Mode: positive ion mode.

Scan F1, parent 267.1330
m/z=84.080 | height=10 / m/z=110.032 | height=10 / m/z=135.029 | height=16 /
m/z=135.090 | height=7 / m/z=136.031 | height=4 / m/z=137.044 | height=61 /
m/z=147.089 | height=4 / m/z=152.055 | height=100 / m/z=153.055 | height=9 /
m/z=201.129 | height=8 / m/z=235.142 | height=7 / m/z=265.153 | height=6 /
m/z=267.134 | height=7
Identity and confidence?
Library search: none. No formula scored well. Fragments with one fitting formula: 135.090 C8H11N2+, 84.080 C5H10N+. Retention 23 s.

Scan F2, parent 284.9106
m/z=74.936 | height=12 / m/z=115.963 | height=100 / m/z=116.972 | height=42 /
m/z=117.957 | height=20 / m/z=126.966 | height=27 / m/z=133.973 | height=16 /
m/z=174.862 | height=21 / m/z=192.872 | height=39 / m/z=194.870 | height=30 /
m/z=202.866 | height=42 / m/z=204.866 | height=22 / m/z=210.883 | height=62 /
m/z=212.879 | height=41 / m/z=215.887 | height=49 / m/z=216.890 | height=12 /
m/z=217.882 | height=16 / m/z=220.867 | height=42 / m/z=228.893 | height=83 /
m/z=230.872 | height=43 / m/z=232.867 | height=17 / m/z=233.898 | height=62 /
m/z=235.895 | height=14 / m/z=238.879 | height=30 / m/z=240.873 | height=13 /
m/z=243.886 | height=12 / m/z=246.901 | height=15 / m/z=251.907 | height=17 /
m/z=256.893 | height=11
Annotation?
Reads as inorganic or metal-containing ion. Retention 634 s.

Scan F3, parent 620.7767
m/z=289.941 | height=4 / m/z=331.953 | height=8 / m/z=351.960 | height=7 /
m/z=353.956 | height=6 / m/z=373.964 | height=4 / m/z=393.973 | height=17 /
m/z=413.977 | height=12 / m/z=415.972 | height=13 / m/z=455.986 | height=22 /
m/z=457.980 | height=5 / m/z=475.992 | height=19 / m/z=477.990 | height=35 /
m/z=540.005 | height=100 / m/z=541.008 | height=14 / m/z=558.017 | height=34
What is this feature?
Reads as inorganic or metal-containing ion. Retention 193 s.

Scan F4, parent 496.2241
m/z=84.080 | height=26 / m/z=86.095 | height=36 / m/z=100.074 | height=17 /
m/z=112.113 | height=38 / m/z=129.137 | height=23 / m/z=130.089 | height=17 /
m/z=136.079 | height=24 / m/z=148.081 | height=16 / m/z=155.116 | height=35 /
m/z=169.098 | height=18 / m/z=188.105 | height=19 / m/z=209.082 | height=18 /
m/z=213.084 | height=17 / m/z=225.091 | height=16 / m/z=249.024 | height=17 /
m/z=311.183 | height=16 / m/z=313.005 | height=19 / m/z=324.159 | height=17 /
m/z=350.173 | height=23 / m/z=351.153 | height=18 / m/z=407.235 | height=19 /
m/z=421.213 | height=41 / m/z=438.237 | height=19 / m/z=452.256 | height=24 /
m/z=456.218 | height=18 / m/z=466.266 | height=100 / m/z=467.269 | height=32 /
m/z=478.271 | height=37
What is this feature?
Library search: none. No formula scored well. Fragments with one fitting formula: 129.137 C7H17N2+, 86.095 C5H12N+, 84.080 C5H10N+. Often a marker: 86.095 (leucine or isoleucine immonium), 84.080 (lysine or pipecolate immonium); isomers are possible. Retention 169 s.

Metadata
Source: Mus musculus
MS platform: maXis
Genotype: TH-Cre
Time: day 1 of C21
Treatment: activating DREADD virus with C21
Material: feces
